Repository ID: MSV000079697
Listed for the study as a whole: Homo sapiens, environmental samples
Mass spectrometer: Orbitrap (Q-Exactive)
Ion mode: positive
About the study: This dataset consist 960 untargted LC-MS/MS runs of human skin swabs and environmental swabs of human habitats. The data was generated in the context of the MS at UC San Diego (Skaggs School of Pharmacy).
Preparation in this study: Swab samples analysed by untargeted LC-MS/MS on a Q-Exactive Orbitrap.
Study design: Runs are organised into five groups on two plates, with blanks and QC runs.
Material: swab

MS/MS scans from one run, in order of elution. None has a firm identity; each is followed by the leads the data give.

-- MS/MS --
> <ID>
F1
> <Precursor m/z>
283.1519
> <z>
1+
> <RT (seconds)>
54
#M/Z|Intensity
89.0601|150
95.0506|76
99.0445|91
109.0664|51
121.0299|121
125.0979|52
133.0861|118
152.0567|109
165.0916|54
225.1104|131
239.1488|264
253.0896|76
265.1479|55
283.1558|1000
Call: Ion formula probably C15H23O5+. This spectrum alone may not be enough to confirm it.

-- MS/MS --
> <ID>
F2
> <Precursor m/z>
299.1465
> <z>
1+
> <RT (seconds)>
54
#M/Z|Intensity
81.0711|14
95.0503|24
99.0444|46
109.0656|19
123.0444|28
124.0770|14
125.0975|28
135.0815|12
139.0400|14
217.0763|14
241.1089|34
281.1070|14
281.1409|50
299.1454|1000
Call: Ion formula probably C13H24NaO6+. This scan alone may not settle the call.

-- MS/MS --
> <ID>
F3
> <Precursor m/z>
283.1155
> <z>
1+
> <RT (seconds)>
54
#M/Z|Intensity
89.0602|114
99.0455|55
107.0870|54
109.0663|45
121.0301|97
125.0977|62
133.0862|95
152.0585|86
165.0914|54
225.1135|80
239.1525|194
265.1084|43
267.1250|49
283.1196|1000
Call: Ion formula probably C14H19O6+. This spectrum alone may not be enough to confirm it.

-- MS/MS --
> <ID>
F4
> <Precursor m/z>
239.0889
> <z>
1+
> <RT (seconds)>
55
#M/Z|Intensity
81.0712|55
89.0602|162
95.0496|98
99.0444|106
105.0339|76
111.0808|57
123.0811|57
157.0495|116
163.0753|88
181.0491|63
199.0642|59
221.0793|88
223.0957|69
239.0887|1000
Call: Neutral losses: H2O to 221.0793. By mass alone: 111.0808 C7H11O+, 99.0444 C5H7O2+, 95.0496 C6H7O+, 89.0602 C4H9O2+. Candidate ion formulas, none certain: C10H16NaO5+ (65% of fragment height).

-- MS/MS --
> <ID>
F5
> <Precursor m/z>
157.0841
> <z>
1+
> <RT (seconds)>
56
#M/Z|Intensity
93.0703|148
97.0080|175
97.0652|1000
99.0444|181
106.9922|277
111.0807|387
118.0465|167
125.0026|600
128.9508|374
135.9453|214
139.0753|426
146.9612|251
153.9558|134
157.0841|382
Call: Ion formula probably C6H14NaO3+. This spectrum alone may not be enough to confirm it. Some main peaks are unassigned, so the spectrum may be mixed.

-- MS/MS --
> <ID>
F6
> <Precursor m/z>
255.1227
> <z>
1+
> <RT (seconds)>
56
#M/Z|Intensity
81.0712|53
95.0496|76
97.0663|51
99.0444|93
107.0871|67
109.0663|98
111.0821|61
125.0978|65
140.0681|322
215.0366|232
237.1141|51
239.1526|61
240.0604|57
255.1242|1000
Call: Ion formula probably C13H19O5+. This ion alone may not settle the call.

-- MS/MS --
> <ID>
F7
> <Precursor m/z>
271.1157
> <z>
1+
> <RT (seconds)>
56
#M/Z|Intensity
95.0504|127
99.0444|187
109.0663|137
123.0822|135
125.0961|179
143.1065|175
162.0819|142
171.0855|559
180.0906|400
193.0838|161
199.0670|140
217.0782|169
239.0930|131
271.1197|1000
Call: By mass alone: 99.0444 C5H7O2+.

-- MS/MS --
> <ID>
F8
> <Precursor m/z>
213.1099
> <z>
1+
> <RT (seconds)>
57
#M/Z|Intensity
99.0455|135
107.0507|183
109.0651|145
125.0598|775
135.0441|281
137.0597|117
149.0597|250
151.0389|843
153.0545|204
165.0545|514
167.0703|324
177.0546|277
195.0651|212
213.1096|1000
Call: Ion formula probably C9H18NaO4+. This spectrum alone may not be enough to confirm it. Some main peaks are unassigned, so the spectrum may be mixed.

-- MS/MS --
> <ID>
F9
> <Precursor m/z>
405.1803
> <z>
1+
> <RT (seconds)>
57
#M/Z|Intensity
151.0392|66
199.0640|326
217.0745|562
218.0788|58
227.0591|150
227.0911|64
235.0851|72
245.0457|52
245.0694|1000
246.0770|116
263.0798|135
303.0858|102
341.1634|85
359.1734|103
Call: Candidate ion formulas, none certain: C16H29N4O6S+ (92% of fragment height).

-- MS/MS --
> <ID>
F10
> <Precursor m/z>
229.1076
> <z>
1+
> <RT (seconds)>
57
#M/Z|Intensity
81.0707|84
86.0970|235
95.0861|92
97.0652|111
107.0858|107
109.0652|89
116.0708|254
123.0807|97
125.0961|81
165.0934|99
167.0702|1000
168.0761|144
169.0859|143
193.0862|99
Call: Neutral losses: C2H4O2 to 169.0859, C5H8O4 to 97.0652. By mass alone: 109.0652 C7H9O+, 107.0858 C8H11+, 97.0652 C6H9O+, 95.0861 C7H11+, 86.0970 C5H12N+, 81.0707 C6H9+.

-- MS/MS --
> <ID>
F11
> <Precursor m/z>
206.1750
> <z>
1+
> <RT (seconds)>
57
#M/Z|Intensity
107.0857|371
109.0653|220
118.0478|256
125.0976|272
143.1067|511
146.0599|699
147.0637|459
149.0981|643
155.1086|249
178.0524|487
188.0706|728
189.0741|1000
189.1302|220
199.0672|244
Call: Ion formula probably C10H24NO3+. Some main peaks are unassigned, so the spectrum may be mixed.

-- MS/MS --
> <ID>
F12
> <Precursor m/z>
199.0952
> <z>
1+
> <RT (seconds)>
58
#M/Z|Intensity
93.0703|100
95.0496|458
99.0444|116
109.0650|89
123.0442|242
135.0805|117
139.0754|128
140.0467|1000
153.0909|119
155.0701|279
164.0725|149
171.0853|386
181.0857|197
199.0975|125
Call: C10H15O4+; most likely C10H14O4 as [M+H]+. No structure assigned. This scan alone may not settle the call. Confidence 0.86.
Annotated peaks: 93.0703 = C7H9+ | 95.0496 = C6H7O+ | 99.0444 = C5H7O2+ | 109.0650 = C7H9O+ | 123.0442 = C7H7O2+ | 139.0754 = C8H11O2+ | 140.0467 = C7H8O3+• | 155.0701 = C8H11O3+ | 181.0857 = C10H13O3+ | 199.0975 = C10H15O4+ (precursor)

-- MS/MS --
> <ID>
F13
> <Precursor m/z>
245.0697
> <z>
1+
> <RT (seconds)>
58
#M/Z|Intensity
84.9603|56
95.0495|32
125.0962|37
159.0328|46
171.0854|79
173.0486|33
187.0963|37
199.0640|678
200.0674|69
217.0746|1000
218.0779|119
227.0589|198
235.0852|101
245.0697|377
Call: Likely metal adduct ion. Confidence 0.85.

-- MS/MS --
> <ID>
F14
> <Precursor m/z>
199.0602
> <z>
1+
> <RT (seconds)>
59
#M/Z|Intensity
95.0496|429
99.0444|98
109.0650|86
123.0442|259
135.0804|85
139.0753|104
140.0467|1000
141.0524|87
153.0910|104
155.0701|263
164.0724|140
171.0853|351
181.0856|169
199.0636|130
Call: [M+H]+ of C9H10O5; a weak lead is Syringic acid, COc1cc(C(=O)O)cc(OC)c1O or something close to it. Class: Benzene and substituted derivatives. Confidence 0.53.
Possible structures for C9H10O5 [M+H]+ (probability): Syringic acid, COc1cc(C(=O)O)cc(OC)c1O: 33% | 3-Hydroxy-4,5-dimethoxybenzoic acid, COc1cc(C(=O)O)cc(O)c1OC: 16% | other: 51%
Annotated peaks: 95.0496 = C6H7O+ | 99.0444 = C5H7O2+ | 109.0650 = C7H9O+ | 123.0442 = C7H7O2+ | 140.0467 = C7H8O3+• | 155.0701 = C8H11O3+

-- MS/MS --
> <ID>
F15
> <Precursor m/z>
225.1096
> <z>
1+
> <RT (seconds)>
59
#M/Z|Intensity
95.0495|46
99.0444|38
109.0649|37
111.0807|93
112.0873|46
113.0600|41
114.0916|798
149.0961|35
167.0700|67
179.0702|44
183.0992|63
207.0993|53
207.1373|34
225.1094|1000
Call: Ion formula probably C10H18NaO4+.

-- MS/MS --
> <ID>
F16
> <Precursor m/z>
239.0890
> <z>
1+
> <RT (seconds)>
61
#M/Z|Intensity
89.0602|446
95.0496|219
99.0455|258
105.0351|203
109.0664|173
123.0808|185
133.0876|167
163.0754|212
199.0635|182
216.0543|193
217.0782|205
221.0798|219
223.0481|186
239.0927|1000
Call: Neutral losses: H2O to 221.0798. By mass alone: 95.0496 C6H7O+, 89.0602 C4H9O2+.

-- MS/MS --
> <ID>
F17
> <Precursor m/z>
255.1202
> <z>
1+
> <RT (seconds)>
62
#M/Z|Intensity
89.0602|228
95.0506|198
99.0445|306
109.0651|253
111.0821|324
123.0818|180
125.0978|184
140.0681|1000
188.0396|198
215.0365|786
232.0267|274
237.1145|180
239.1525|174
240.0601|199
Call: By mass alone: 99.0445 C5H7O2+, 89.0602 C4H9O2+.

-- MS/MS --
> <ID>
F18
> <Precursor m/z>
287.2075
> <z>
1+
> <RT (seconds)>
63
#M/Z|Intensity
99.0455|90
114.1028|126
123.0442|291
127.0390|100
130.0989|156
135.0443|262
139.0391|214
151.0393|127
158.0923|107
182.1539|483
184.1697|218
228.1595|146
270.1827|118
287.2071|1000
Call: Ion formula probably C13H27N4O3+. Confidence 0.57.
Annotated peaks: 114.1028 = C5H12N3+ | 123.0442 = C7H7O2+ | 127.0390 = C6H7O3+ | 135.0443 = C8H7O2+ | 139.0391 = C7H7O3+ | 151.0393 = C8H7O3+ | 158.0923 = C6H12N3O2+ | 182.1539 = C11H20NO+ | 184.1697 = C11H22NO+ | 228.1595 = C12H22NO3+ | 270.1827 = C13H24N3O3+ | 287.2071 = C13H27N4O3+ (precursor)

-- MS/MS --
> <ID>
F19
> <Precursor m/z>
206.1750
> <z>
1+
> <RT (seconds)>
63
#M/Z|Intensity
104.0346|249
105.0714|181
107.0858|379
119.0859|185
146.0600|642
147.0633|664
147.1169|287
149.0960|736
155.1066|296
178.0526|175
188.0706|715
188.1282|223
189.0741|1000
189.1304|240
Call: Ion formula probably C10H24NO3+. Some main peaks are unassigned, so the spectrum may be mixed.

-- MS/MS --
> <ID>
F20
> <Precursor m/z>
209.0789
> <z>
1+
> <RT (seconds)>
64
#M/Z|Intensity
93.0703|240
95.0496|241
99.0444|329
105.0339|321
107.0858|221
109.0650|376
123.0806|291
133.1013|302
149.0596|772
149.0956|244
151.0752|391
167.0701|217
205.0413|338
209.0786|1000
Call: C9H14NaO4+; most likely C9H14O4 as [M+Na]+. No structure assigned. This scan alone may not settle the call. Confidence 0.79.
Annotated peaks: 93.0703 = C7H9+ | 95.0496 = C6H7O+ | 99.0444 = C5H7O2+ | 105.0339 = C7H5O+ | 107.0858 = C8H11+ | 109.0650 = C7H9O+ | 149.0596 = C9H9O2+ | 151.0752 = C9H11O2+ | 167.0701 = C9H11O3+ | 209.0786 = C9H14NaO4+ (precursor)

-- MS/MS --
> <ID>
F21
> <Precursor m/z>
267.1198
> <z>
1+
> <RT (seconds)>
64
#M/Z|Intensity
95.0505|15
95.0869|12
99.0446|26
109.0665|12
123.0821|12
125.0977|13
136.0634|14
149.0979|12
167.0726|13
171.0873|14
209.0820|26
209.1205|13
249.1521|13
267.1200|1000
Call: C12H20NaO5+; most likely C12H20O5 as [M+Na]+. No structure assigned.

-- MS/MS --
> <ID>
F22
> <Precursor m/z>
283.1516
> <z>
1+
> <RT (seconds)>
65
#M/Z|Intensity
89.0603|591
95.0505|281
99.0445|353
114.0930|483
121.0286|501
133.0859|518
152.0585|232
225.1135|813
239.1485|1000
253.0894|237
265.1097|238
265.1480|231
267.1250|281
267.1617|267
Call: By mass alone: 99.0445 C5H7O2+, 89.0603 C4H9O2+.

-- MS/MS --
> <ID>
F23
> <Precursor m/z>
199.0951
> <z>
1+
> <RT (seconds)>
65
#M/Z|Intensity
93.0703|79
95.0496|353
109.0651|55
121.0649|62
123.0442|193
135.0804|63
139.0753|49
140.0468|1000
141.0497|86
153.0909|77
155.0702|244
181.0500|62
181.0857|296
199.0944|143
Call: Ion formula probably C10H15O4+. This scan alone may not settle the call. Confidence 0.86.
Annotated peaks: 93.0703 = C7H9+ | 95.0496 = C6H7O+ | 109.0651 = C7H9O+ | 121.0649 = C8H9O+ | 123.0442 = C7H7O2+ | 139.0753 = C8H11O2+ | 140.0468 = C7H8O3+• | 155.0702 = C8H11O3+ | 181.0857 = C10H13O3+ | 199.0944 = C10H15O4+ (precursor)

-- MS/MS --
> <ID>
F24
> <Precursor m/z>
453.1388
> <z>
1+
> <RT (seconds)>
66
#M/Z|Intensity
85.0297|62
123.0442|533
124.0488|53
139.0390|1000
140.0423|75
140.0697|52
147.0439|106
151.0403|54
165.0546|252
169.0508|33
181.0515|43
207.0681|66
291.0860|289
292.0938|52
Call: [M+H]+ of C21H24O11; a weak lead is Catechin 7-O-glucopyranoside, OCC1OC(Oc2cc(O)c3c(c2)OC(c2ccc(O)c(O)c2)C(O)C3)C(O)C(O)C1O or something close to it. Class: Flavonoids. Confidence 0.50.
Possible structures for C21H24O11 [M+H]+ (probability): Catechin 7-O-glucopyranoside, OCC1OC(Oc2cc(O)c3c(c2)OC(c2ccc(O)c(O)c2)C(O)C3)C(O)C(O)C1O: 50% | Catechin-5-O-glucoside, OCC1OC(Oc2cc(O)cc3c2CC(O)C(c2ccc(O)c(O)c2)O3)C(O)C(O)C1O: 17% | Catechin 4'-O-glucopyranoside, OCC1OC(Oc2ccc(C3Oc4cc(O)cc(O)c4CC3O)cc2O)C(O)C(O)C1O: 7% | Catechin 3'-glucoside, OCC1OC(Oc2cc(C3Oc4cc(O)cc(O)c4CC3O)ccc2O)C(O)C(O)C1O: 5% | other: 21%
Annotated peaks: 123.0442 = C7H7O2+ | 139.0390 = C7H7O3+ | 147.0439 = C9H7O2+ | 165.0546 = C9H9O3+ | 291.0860 = C15H15O6+

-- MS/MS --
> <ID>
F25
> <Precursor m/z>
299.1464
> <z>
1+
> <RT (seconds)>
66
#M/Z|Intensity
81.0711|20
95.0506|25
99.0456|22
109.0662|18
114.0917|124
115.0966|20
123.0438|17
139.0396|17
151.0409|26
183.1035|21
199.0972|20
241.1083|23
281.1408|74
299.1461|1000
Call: Ion formula probably C13H24NaO6+. This scan alone may not settle the call.

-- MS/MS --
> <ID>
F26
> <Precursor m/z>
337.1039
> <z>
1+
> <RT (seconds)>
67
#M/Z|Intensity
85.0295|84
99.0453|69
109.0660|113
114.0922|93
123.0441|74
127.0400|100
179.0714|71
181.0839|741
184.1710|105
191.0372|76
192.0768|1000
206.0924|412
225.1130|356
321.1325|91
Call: By mass alone: 114.0922 C6H12NO+.

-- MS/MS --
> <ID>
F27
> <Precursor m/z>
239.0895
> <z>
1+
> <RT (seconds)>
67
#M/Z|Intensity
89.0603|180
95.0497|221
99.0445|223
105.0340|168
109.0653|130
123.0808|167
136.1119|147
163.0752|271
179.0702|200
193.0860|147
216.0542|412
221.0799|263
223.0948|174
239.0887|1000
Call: Neutral losses: H2O to 221.0799. By mass alone: 109.0653 C7H9O+, 99.0445 C5H7O2+, 95.0497 C6H7O+, 89.0603 C4H9O2+.

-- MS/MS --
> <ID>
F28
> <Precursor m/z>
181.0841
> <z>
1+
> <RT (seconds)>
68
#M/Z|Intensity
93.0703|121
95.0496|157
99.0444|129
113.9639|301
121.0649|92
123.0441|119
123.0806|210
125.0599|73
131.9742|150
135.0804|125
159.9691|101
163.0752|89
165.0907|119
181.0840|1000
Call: Ion formula probably C8H14NaO3+. This spectrum alone may not be enough to confirm it. Confidence 0.72.
Annotated peaks: 93.0703 = C7H9+ | 95.0496 = C6H7O+ | 99.0444 = C5H7O2+ | 121.0649 = C8H9O+ | 125.0599 = C7H9O2+ | 181.0840 = C8H14NaO3+ (precursor)

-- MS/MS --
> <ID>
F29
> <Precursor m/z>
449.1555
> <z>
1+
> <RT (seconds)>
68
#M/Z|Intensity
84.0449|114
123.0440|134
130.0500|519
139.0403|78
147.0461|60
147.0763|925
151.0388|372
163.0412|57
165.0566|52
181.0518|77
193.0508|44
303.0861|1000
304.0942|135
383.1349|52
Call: C21H25N2O9+; most likely C21H24N2O9 as [M+H]+. No structure assigned. Confidence 0.88.
Possible structures for C21H24N2O9 [M+H]+ (probability): NC(=O)CCC(NCc1c(O)cc(O)c2c1OC(c1ccc(O)c(O)c1)C(O)C2)C(=O)O (in silico): 15% | other: 85%
Annotated peaks: 84.0449 = C4H6NO+ | 123.0440 = C7H7O2+ | 130.0500 = C5H8NO3+ | 147.0763 = C5H11N2O3+ | 151.0388 = C8H7O3+ | 303.0861 = C16H15O6+ | 304.0942 = C16H16O6+• | 383.1349 = C18H23O9+
